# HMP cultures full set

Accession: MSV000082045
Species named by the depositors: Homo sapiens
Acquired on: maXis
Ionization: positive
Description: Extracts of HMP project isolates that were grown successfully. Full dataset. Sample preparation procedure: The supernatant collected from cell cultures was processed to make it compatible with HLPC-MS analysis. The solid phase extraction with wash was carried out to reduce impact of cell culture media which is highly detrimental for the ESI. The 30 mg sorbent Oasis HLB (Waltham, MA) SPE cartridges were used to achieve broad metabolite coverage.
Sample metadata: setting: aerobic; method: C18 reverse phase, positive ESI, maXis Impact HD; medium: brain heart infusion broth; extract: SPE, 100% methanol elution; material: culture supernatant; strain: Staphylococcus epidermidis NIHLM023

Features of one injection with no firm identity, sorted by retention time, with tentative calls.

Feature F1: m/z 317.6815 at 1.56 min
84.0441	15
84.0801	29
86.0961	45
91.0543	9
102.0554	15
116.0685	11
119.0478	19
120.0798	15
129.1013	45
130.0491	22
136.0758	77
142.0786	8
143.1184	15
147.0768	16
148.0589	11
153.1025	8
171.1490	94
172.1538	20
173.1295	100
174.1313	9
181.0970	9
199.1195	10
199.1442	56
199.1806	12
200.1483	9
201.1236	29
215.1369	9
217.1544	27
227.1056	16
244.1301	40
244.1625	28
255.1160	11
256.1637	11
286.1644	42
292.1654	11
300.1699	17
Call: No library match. No formula scored well. Low-mass fragments fit 102.0554 C4H8NO2+, 91.0543 C7H7+, 86.0961 C5H12N+, 84.0801 C5H10N+, 84.0441 C4H6NO+. Possible markers: 86.0961 (leucine or isoleucine immonium), 84.0801 (lysine or pipecolate immonium).

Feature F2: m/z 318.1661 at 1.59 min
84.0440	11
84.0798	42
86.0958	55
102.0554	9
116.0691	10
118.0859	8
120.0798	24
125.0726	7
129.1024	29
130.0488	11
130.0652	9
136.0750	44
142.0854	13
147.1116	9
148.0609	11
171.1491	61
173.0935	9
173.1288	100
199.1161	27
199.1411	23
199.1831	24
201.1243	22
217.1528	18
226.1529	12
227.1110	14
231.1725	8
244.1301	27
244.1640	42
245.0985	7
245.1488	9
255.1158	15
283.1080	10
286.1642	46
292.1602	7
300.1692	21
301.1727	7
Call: Best ion formula, uncertain: C13H24N3O6+.

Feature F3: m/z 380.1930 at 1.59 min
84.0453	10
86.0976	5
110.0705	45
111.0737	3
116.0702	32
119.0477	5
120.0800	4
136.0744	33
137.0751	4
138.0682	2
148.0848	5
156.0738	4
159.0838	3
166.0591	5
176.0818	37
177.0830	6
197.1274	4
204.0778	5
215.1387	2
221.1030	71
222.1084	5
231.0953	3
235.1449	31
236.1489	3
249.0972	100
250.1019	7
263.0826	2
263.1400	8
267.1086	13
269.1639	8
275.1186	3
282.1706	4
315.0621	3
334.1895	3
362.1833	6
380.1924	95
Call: Ion C17H26N5O5+, likely [M+H]+ of C17H25N5O5; structure open. Likely class: Polypeptides.

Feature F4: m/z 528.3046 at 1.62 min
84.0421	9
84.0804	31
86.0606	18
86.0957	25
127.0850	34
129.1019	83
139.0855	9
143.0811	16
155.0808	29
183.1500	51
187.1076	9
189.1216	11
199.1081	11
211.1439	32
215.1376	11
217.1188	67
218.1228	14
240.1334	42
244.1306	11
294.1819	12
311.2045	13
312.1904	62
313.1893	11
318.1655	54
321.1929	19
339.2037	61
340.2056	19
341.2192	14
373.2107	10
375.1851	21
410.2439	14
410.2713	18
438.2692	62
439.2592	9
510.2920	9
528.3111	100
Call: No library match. No formula scored well. Neutral losses: H2O to 510.2920. Low-mass fragments fit 86.0957 C5H12N+, 86.0606 C4H8NO+, 84.0804 C5H10N+. Possible markers: 86.0957 (leucine or isoleucine immonium), 84.0804 (lysine or pipecolate immonium).

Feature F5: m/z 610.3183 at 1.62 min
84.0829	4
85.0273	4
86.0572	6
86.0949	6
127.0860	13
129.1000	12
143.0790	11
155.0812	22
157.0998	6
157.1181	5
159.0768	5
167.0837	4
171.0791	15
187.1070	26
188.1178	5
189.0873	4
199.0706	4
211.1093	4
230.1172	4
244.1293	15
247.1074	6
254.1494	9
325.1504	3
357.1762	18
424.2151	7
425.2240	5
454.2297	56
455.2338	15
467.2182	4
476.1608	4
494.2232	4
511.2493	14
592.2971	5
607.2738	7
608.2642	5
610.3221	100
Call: Best ion formula, uncertain: C27H44N7O9+.

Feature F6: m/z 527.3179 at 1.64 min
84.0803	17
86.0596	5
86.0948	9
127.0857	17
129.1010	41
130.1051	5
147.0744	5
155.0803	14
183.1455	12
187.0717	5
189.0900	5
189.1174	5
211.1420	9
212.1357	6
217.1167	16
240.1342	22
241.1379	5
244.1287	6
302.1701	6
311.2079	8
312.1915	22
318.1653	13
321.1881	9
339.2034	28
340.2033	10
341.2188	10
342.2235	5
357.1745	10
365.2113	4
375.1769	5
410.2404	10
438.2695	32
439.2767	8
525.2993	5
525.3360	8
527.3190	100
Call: Best ion formula, uncertain: C24H43N6O7+.

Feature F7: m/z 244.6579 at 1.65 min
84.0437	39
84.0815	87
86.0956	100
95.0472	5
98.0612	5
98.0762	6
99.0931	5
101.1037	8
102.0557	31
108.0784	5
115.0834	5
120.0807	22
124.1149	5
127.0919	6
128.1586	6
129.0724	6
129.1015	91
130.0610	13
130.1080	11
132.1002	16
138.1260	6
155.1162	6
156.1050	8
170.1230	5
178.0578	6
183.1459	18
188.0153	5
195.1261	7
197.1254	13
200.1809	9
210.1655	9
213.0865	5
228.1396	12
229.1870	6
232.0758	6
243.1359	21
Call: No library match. No formula scored well.

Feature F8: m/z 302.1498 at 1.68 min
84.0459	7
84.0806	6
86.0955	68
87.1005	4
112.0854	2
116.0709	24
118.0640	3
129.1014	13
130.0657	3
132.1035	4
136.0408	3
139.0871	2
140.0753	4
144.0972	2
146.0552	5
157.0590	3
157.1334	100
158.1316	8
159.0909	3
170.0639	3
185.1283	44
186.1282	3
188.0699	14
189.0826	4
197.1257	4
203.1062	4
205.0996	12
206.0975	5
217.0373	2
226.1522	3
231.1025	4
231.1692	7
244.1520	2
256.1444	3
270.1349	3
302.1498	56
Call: Composition C16H20N3O3+; not identified further.
